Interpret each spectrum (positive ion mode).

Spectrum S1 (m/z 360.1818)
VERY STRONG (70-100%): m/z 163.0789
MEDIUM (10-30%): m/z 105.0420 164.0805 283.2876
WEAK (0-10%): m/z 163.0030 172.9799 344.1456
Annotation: Ion formula C20H26NO5+; adduct and structure open. A better scan would help confirm this. Much of the strong signal is not assigned to this ion. RT 7.1 min.

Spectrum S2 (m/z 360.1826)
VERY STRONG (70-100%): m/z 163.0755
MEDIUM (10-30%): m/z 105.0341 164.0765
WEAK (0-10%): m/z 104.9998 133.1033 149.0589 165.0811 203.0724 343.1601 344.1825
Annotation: [M+NH4]+ of C20H22O5; a weak lead is Di(propylene glycol) dibenzoate, CC(COCC(C)OC(=O)c1ccccc1)OC(=O)c1ccccc1 or something close to it. A better scan would help confirm this. RT 4.2 min.
Possible structures for C20H22O5 [M+NH4]+ (probability): Di(propylene glycol) dibenzoate, CC(COCC(C)OC(=O)c1ccccc1)OC(=O)c1ccccc1: 0.26; 2-(2-benzoyloxypropoxy)propyl benzoate, CC(COC(=O)c1ccccc1)OCC(C)OC(=O)c1ccccc1: 0.09; 2-(1-benzoyloxypropan-2-yloxy)propyl benzoate, CC(COC(=O)c1ccccc1)OC(C)COC(=O)c1ccccc1: 0.08; 3-(3-benzoyloxypropoxy)propyl benzoate, O=C(OCCCOCCCOC(=O)c1ccccc1)c1ccccc1: 0.06; other: 0.51
Peak assignments: m/z 105.0341 C7H5O+; m/z 163.0755 C10H11O2+

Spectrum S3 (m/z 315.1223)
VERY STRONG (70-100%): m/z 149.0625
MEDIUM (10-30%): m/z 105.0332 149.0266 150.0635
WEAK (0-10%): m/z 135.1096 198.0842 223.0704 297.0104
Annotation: Ion formula C18H19O5+; adduct and structure open. A better scan would help confirm this. Much of the strong signal is not assigned to this ion. RT 6.9 min.

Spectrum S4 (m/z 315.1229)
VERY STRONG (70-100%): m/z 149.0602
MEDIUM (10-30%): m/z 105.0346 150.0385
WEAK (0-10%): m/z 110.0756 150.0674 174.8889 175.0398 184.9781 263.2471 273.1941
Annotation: Likely Diethylene glycol dibenzoate, O=C(OCCOCCOC(=O)c1ccccc1)c1ccccc1 (C18H18O5, [M+H]+). A better scan would help confirm this. RT 6.3 min.
Possible structures for C18H18O5 [M+H]+ (probability): Diethylene glycol dibenzoate, O=C(OCCOCCOC(=O)c1ccccc1)c1ccccc1: 0.87; other: 0.13
Peak assignments: m/z 105.0346 C7H5O+ benzoyl; m/z 149.0602 C9H9O2+; m/z 175.0398 C10H7O3+

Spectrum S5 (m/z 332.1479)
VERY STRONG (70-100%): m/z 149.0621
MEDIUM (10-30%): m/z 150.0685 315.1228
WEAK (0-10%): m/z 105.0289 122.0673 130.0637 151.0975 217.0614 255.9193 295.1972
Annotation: C18H22NO5+; most likely C18H18O5 as [M+NH4]+. No structure assigned. Much of the strong signal is not assigned to this ion. RT 7.0 min.

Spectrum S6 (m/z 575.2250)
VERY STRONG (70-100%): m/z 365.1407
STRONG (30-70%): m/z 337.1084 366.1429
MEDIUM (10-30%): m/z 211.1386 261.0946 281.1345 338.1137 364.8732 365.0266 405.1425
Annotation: C31H36NaO9+; most likely C31H36O9 as [M+Na]+. No structure assigned. A better scan would help confirm this. RT 5.4 min.
Peak assignments: m/z 365.1407 C22H21O5+

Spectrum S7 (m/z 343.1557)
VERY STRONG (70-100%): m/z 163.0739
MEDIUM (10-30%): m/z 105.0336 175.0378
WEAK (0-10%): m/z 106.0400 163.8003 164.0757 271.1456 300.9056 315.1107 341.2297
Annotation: Tentatively Di(propylene glycol) dibenzoate, CC(COCC(C)OC(=O)c1ccccc1)OC(=O)c1ccccc1 (C20H22O5, [M+H]+). A better scan would help confirm this. RT 5.9 min.
Possible structures for C20H22O5 [M+H]+ (probability): Di(propylene glycol) dibenzoate, CC(COCC(C)OC(=O)c1ccccc1)OC(=O)c1ccccc1: 0.58; 2-(2-benzoyloxypropoxy)propyl benzoate, CC(COC(=O)c1ccccc1)OCC(C)OC(=O)c1ccccc1: 0.07; 3-(3-benzoyloxypropoxy)propyl benzoate, O=C(OCCCOCCCOC(=O)c1ccccc1)c1ccccc1: 0.04; other: 0.31
Peak assignments: m/z 105.0336 C7H5O+; m/z 163.0739 C10H11O2+; m/z 175.0378 C10H7O3+

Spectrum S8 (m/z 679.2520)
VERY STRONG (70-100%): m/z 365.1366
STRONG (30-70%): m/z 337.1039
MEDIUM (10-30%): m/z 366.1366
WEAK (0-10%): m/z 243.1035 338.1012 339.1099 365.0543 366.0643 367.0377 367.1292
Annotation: Ranked ion formulas (unconfirmed): C40H39O10+ (score 0.19, explains 81%). RT 7.2 min.

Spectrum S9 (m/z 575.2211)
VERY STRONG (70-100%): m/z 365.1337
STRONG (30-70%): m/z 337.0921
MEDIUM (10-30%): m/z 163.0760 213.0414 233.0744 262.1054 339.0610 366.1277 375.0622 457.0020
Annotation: C31H36NaO9+; most likely C31H36O9 as [M+Na]+. No structure assigned. A better scan would help confirm this. RT 4.6 min.
Peak assignments: m/z 163.0760 C10H11O2+; m/z 213.0414 C9H9O6+; m/z 339.0610 C20H12NaO4+; m/z 365.1337 C20H22NaO5+

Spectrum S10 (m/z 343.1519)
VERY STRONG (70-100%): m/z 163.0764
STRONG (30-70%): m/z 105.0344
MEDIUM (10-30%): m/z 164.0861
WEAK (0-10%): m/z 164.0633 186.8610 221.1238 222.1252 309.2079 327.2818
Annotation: Tentatively Di(propylene glycol) dibenzoate, CC(COCC(C)OC(=O)c1ccccc1)OC(=O)c1ccccc1 (C20H22O5, [M+H]+). RT 5.9 min.
Possible structures for C20H22O5 [M+H]+ (probability): Di(propylene glycol) dibenzoate, CC(COCC(C)OC(=O)c1ccccc1)OC(=O)c1ccccc1: 0.58; 2-(2-benzoyloxypropoxy)propyl benzoate, CC(COC(=O)c1ccccc1)OCC(C)OC(=O)c1ccccc1: 0.11; 3-(3-benzoyloxypropoxy)propyl benzoate, O=C(OCCCOCCCOC(=O)c1ccccc1)c1ccccc1: 0.10; 2-(1-benzoyloxypropan-2-yloxy)propyl benzoate, CC(COC(=O)c1ccccc1)OC(C)COC(=O)c1ccccc1: 0.09; other: 0.12
Peak assignments: m/z 105.0344 C7H5O+; m/z 163.0764 C10H11O2+

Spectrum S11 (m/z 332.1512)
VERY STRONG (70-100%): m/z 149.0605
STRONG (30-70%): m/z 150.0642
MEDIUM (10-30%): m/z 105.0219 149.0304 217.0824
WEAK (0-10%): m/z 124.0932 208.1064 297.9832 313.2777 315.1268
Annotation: C18H22NO5+; most likely C18H18O5 as [M+NH4]+. No structure assigned. A better scan would help confirm this. RT 7.5 min.
Possible structures for C18H18O5 [M+NH4]+ (probability): Diethylene glycol dibenzoate, O=C(OCCOCCOC(=O)c1ccccc1)c1ccccc1: 0.32; other: 0.68
Peak assignments: m/z 149.0605 C9H9O2+

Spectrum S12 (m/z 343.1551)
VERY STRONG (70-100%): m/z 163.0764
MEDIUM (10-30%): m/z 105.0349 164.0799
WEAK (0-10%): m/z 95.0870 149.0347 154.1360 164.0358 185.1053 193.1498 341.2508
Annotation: Tentatively Di(propylene glycol) dibenzoate, CC(COCC(C)OC(=O)c1ccccc1)OC(=O)c1ccccc1 (C20H22O5, [M+H]+). A better scan would help confirm this. RT 6.5 min.
Possible structures for C20H22O5 [M+H]+ (probability): Di(propylene glycol) dibenzoate, CC(COCC(C)OC(=O)c1ccccc1)OC(=O)c1ccccc1: 0.53; 2-(2-benzoyloxypropoxy)propyl benzoate, CC(COC(=O)c1ccccc1)OCC(C)OC(=O)c1ccccc1: 0.07; 3-(3-benzoyloxypropoxy)propyl benzoate, O=C(OCCCOCCCOC(=O)c1ccccc1)c1ccccc1: 0.06; other: 0.34
Peak assignments: m/z 95.0870 C7H11+; m/z 105.0349 C7H5O+; m/z 163.0764 C10H11O2+

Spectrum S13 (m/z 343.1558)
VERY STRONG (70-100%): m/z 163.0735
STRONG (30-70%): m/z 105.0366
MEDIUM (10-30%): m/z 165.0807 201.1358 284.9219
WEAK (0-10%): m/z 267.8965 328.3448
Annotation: Ion formula C20H23O5+; adduct and structure open. A better scan would help confirm this. Much of the strong signal is not assigned to this ion. RT 7.6 min.

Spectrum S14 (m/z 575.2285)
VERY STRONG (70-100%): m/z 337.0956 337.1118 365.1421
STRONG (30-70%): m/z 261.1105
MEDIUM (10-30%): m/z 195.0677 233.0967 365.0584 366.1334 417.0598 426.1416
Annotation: Ion formula probably C31H36NaO9+. A better scan would help confirm this. RT 5.5 min.
Peak assignments: m/z 233.0967 C17H13O+; m/z 337.0956 C16H17O8+; m/z 365.1421 C22H21O5+; m/z 417.0598 C21H14NaO8+

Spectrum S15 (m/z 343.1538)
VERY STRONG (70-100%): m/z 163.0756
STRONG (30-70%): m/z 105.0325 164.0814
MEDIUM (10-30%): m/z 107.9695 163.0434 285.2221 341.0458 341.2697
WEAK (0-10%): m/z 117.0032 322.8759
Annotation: Ion formula C20H23O5+; adduct and structure open. A better scan would help confirm this. RT 6.5 min.

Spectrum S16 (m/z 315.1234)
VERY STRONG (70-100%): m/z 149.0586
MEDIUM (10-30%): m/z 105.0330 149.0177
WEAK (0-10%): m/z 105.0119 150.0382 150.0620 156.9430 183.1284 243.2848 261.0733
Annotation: Likely Diethylene glycol dibenzoate, O=C(OCCOCCOC(=O)c1ccccc1)c1ccccc1 (C18H18O5, [M+H]+). RT 4.7 min.
Possible structures for C18H18O5 [M+H]+ (probability): Diethylene glycol dibenzoate, O=C(OCCOCCOC(=O)c1ccccc1)c1ccccc1: 0.87; other: 0.13
Peak assignments: m/z 105.0330 C7H5O+ benzoyl; m/z 149.0586 C9H9O2+

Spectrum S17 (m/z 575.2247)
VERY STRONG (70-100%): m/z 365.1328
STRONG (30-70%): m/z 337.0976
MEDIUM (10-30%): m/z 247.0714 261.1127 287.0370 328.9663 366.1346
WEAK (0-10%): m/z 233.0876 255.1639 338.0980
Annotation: C31H36NaO9+; most likely C31H36O9 as [M+Na]+. No structure assigned. A better scan would help confirm this. RT 4.5 min.
Peak assignments: m/z 247.0714 C15H12NaO2+; m/z 365.1328 C20H22NaO5+

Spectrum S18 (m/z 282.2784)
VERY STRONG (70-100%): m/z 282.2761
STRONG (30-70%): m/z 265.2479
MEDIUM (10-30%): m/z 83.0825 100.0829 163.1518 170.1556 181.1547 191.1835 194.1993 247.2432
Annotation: Ion formula probably C18H36NO+. RT 7.3 min.

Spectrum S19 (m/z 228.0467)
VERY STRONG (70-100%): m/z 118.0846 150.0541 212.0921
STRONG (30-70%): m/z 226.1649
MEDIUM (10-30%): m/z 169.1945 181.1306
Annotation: Not annotated. RT 6.7 min.

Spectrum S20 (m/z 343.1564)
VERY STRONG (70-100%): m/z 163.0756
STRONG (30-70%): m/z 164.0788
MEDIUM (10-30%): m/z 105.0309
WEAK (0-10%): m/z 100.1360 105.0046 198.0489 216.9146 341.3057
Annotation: Likely Di(propylene glycol) dibenzoate, CC(COCC(C)OC(=O)c1ccccc1)OC(=O)c1ccccc1 (C20H22O5, [M+H]+). A better scan would help confirm this. RT 7.1 min.
Possible structures for C20H22O5 [M+H]+ (probability): Di(propylene glycol) dibenzoate, CC(COCC(C)OC(=O)c1ccccc1)OC(=O)c1ccccc1: 0.72; 2-(2-benzoyloxypropoxy)propyl benzoate, CC(COC(=O)c1ccccc1)OCC(C)OC(=O)c1ccccc1: 0.05; other: 0.23
Peak assignments: m/z 163.0756 C10H11O2+

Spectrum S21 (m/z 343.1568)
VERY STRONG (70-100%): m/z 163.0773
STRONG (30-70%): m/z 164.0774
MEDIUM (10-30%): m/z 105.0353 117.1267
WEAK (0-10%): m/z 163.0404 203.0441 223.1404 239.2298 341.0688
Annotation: Tentatively Di(propylene glycol) dibenzoate, CC(COCC(C)OC(=O)c1ccccc1)OC(=O)c1ccccc1 (C20H22O5, [M+H]+). A better scan would help confirm this. RT 7.0 min.
Possible structures for C20H22O5 [M+H]+ (probability): Di(propylene glycol) dibenzoate, CC(COCC(C)OC(=O)c1ccccc1)OC(=O)c1ccccc1: 0.53; 2-(2-benzoyloxypropoxy)propyl benzoate, CC(COC(=O)c1ccccc1)OCC(C)OC(=O)c1ccccc1: 0.06; 3-(3-benzoyloxypropoxy)propyl benzoate, O=C(OCCCOCCCOC(=O)c1ccccc1)c1ccccc1: 0.05; other: 0.36
Peak assignments: m/z 105.0353 C7H5O+; m/z 163.0404 C9H7O3+; m/z 163.0773 C10H11O2+

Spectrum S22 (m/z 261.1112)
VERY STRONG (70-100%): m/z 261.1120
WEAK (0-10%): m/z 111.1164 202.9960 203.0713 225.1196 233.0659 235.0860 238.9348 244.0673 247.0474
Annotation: Ion formula probably C13H18NaO4+. This ion alone may not settle the call. RT 5.0 min.

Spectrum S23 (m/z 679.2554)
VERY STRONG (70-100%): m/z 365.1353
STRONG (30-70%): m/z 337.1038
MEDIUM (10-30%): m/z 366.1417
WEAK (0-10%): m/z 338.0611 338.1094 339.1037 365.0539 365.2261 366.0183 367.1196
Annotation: Ranked ion formulas (unconfirmed): C33H43O15+ (score 0.31, explains 84%); C31H44NaO15+ (score 0.08, explains 86%). RT 4.4 min.

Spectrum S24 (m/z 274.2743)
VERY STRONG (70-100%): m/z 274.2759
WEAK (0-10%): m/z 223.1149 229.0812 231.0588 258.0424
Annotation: Ion formula probably C16H36NO2+. RT 4.7 min.

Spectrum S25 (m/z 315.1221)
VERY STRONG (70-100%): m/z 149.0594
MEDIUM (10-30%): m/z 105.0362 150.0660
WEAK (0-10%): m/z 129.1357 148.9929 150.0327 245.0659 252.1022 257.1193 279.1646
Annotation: Likely Diethylene glycol dibenzoate, O=C(OCCOCCOC(=O)c1ccccc1)c1ccccc1 (C18H18O5, [M+H]+). RT 4.1 min.
Possible structures for C18H18O5 [M+H]+ (probability): Diethylene glycol dibenzoate, O=C(OCCOCCOC(=O)c1ccccc1)c1ccccc1: 0.84; other: 0.16
Peak assignments: m/z 149.0594 C9H9O2+

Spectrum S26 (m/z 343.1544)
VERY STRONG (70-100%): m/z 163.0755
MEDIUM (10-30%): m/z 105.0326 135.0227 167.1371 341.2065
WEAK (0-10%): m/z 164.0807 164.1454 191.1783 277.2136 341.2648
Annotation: Likely Di(propylene glycol) dibenzoate, CC(COCC(C)OC(=O)c1ccccc1)OC(=O)c1ccccc1 (C20H22O5, [M+H]+). RT 7.1 min.
Possible structures for C20H22O5 [M+H]+ (probability): Di(propylene glycol) dibenzoate, CC(COCC(C)OC(=O)c1ccccc1)OC(=O)c1ccccc1: 0.80; 2-(2-benzoyloxypropoxy)propyl benzoate, CC(COC(=O)c1ccccc1)OCC(C)OC(=O)c1ccccc1: 0.05; 3-(3-benzoyloxypropoxy)propyl benzoate, O=C(OCCCOCCCOC(=O)c1ccccc1)c1ccccc1: 0.05; other: 0.10
Peak assignments: m/z 105.0326 C7H5O+ benzoyl; m/z 163.0755 C10H11O2+

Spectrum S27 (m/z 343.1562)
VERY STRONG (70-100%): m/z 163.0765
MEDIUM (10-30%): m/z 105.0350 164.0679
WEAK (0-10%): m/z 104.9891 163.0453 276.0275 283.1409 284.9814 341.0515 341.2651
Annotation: Tentatively Di(propylene glycol) dibenzoate, CC(COCC(C)OC(=O)c1ccccc1)OC(=O)c1ccccc1 (C20H22O5, [M+H]+). A better scan would help confirm this. RT 5.9 min.
Possible structures for C20H22O5 [M+H]+ (probability): Di(propylene glycol) dibenzoate, CC(COCC(C)OC(=O)c1ccccc1)OC(=O)c1ccccc1: 0.57; 2-(2-benzoyloxypropoxy)propyl benzoate, CC(COC(=O)c1ccccc1)OCC(C)OC(=O)c1ccccc1: 0.10; 3-(3-benzoyloxypropoxy)propyl benzoate, O=C(OCCCOCCCOC(=O)c1ccccc1)c1ccccc1: 0.09; 2-(1-benzoyloxypropan-2-yloxy)propyl benzoate, CC(COC(=O)c1ccccc1)OC(C)COC(=O)c1ccccc1: 0.08; other: 0.16
Peak assignments: m/z 105.0350 C7H5O+; m/z 163.0765 C10H11O2+

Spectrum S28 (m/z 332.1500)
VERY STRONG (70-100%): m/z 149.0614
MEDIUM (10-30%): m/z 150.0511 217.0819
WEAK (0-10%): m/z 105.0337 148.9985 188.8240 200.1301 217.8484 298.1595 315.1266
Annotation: Likely Diethylene glycol dibenzoate, O=C(OCCOCCOC(=O)c1ccccc1)c1ccccc1 (C18H18O5, [M+NH4]+). RT 7.0 min.
Possible structures for C18H18O5 [M+NH4]+ (probability): Diethylene glycol dibenzoate, O=C(OCCOCCOC(=O)c1ccccc1)c1ccccc1: 0.83; other: 0.17
Peak assignments: m/z 105.0337 C7H5O+ benzoyl; m/z 149.0614 C9H9O2+; m/z 200.1301 C10H18NO3+

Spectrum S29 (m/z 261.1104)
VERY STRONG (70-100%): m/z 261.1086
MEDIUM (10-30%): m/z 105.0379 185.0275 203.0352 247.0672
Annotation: Ion formula C13H18NaO4+; adduct and structure open. This ion alone may not settle the call. RT 6.7 min.

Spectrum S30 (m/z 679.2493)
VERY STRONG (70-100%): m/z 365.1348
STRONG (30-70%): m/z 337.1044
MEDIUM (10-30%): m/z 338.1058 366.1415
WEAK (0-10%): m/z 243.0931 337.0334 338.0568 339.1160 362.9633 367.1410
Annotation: Ranked ion formulas (unconfirmed): C33H44O13P+ (score 0.18, explains 97%). RT 4.9 min.

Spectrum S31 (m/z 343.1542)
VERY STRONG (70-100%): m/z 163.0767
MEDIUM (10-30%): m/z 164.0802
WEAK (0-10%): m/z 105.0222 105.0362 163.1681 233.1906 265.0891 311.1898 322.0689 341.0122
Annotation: Tentatively Di(propylene glycol) dibenzoate, CC(COCC(C)OC(=O)c1ccccc1)OC(=O)c1ccccc1 (C20H22O5, [M+H]+). A better scan would help confirm this. RT 4.2 min.
Possible structures for C20H22O5 [M+H]+ (probability): Di(propylene glycol) dibenzoate, CC(COCC(C)OC(=O)c1ccccc1)OC(=O)c1ccccc1: 0.54; 2-(2-benzoyloxypropoxy)propyl benzoate, CC(COC(=O)c1ccccc1)OCC(C)OC(=O)c1ccccc1: 0.07; 3-(3-benzoyloxypropoxy)propyl benzoate, O=C(OCCCOCCCOC(=O)c1ccccc1)c1ccccc1: 0.06; other: 0.33
Peak assignments: m/z 163.0767 C10H11O2+

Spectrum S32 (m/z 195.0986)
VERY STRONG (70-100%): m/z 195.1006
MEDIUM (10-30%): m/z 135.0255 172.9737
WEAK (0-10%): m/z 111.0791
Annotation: Ion formula C9H16NaO3+; adduct and structure open. This ion alone may not settle the call. RT 6.4 min.

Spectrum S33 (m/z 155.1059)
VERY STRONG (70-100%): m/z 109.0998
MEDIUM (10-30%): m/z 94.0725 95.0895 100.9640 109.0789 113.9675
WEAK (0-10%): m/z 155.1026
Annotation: C9H15O2+; most likely C9H14O2 as [M+H]+. No structure assigned. A better scan would help confirm this. RT 4.2 min.
Possible structures for C9H14O2 [M+H]+ (probability): 2-nonen-4-olide, CCCCCC1C=CC(=O)O1: 0.39; 2-butan-2-yl-2,3-dihydropyran-6-one, CCC(C)C1CC=CC(=O)O1: 0.05; 2-butyl-3-methyl-2H-furan-5-one, CCCCC1OC(=O)C=C1C: 0.03; other: 0.53
Peak assignments: m/z 109.0998 C8H13+

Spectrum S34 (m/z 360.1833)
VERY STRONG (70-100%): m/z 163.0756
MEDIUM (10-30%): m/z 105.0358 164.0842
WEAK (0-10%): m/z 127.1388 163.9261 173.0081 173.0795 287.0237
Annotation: Tentatively Di(propylene glycol) dibenzoate, CC(COCC(C)OC(=O)c1ccccc1)OC(=O)c1ccccc1 (C20H22O5, [M+NH4]+). RT 7.1 min.
Possible structures for C20H22O5 [M+NH4]+ (probability): Di(propylene glycol) dibenzoate, CC(COCC(C)OC(=O)c1ccccc1)OC(=O)c1ccccc1: 0.62; 2-(2-benzoyloxypropoxy)propyl benzoate, CC(COC(=O)c1ccccc1)OCC(C)OC(=O)c1ccccc1: 0.14; 2-(1-benzoyloxypropan-2-yloxy)propyl benzoate, CC(COC(=O)c1ccccc1)OC(C)COC(=O)c1ccccc1: 0.06; 3-(3-benzoyloxypropoxy)propyl benzoate, O=C(OCCCOCCCOC(=O)c1ccccc1)c1ccccc1: 0.04; other: 0.14
Peak assignments: m/z 163.0756 C10H11O2+; m/z 173.0795 C8H13O4+

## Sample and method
Mass spectrometer: maXis
Run type: blank
Method: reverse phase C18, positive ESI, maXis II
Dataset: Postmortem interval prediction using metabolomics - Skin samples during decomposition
